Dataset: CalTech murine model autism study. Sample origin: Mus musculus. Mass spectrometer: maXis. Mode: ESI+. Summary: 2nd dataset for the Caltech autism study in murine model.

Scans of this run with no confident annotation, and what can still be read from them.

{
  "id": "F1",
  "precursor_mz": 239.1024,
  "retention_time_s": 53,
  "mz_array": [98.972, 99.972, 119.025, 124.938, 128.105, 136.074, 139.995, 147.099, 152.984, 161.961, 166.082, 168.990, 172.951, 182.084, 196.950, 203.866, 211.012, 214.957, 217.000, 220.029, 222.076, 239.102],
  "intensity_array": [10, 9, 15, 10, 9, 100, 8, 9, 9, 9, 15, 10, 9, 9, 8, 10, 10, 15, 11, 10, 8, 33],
  "annotation": ["", "", "", "", "", "C8H10NO+ (loss of C3H5NO3)", "", "", "", "", "", "", "", "", "", "", "", "", "", "", "C11H12NO4+ (loss of NH3)", "C11H15N2O4+ precursor"]
}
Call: Ion formula probably C11H15N2O4+.

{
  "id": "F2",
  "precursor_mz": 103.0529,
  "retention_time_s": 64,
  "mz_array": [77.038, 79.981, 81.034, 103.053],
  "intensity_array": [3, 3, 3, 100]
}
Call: Ion formula probably C8H7+. May be an in-source fragment.

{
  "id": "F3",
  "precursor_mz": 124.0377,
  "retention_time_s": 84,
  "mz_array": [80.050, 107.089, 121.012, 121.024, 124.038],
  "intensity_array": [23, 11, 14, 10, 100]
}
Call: The ion is C6H6NO2+. This scan alone may not settle the call.

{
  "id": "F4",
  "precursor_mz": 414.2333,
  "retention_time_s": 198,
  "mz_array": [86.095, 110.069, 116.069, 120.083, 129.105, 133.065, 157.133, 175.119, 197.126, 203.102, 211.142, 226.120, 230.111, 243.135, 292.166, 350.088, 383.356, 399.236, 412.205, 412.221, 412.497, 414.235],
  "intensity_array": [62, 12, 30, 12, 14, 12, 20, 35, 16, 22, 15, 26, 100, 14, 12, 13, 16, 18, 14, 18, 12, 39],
  "annotation": ["C5H12N+", "", "C5H10NO2+", "", "", "", "C8H17N2O+", "C9H16N2Na+", "", "", "", "", "", "", "", "", "", "", "", "", "", "C21H33N3NaO4+ precursor"]
}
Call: Ion formula probably C21H33N3NaO4+. This ion alone may not settle the call.

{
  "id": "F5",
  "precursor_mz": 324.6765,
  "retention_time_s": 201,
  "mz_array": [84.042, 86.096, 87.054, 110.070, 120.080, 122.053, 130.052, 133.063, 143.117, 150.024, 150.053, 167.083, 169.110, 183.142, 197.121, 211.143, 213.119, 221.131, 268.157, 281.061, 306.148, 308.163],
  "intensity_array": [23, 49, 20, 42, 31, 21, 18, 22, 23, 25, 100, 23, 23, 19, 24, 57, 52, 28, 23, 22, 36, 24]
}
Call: By mass alone: 120.080 C8H10N+, 87.054 C3H7N2O+, 86.096 C5H12N+. Commonly read as 120.080 (phenylalanine immonium), 86.096 (leucine or isoleucine immonium), though other structures fit.

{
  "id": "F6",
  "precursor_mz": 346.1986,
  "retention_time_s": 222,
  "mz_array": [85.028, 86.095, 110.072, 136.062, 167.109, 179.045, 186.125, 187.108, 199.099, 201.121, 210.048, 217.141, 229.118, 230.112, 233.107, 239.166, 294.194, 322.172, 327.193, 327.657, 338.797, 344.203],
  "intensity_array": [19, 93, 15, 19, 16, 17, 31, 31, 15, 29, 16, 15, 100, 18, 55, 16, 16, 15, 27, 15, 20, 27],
  "annotation": ["C4H5O2+", "C5H12N+", "", "", "", "C8H7N2O3+ (loss of C7H21NO3)", "", "", "", "C9H17N2O3+ (loss of C6H11NO3)", "", "C11H21O4+ (loss of C4H7N3O2)", "C10H17N2O4+ (loss of C5H11NO2)", "C9H16N3O4+ (loss of C6H12O2)", "", "", "", "", "", "", "", ""]
}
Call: Ion formula probably C15H28N3O6+. The call may need more than this one scan.
Ranked candidates for C15H27N3O6 [M+H]+: Leu-Val-Asp, CC(C)CC(N)C(=O)NC(C(=O)NC(CC(=O)O)C(=O)O)C(C)C: 24%; Ile-Val-Asp, CCC(C)C(N)C(=O)NC(C(=O)NC(CC(=O)O)C(=O)O)C(C)C: 6%; none of these: 70%

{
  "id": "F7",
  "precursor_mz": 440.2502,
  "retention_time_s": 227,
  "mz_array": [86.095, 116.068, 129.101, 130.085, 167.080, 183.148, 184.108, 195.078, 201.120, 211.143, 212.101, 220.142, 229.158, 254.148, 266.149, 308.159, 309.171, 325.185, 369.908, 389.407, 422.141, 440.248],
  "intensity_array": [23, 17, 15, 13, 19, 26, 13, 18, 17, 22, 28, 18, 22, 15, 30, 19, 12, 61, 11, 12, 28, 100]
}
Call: By mass alone: 86.095 C5H12N+. Commonly read as 86.095 (leucine or isoleucine immonium), though other structures fit.

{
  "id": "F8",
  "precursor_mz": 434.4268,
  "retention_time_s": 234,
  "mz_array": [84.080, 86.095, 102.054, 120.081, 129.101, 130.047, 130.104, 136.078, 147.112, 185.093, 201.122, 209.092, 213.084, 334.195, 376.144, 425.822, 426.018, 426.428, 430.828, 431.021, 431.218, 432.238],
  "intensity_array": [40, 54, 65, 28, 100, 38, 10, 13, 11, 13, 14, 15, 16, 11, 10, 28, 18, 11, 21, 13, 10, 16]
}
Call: By mass alone: 102.054 C4H8NO2+, 86.095 C5H12N+, 84.080 C5H10N+. Commonly read as 86.095 (leucine or isoleucine immonium), 84.080 (lysine or pipecolate immonium), though other structures fit.
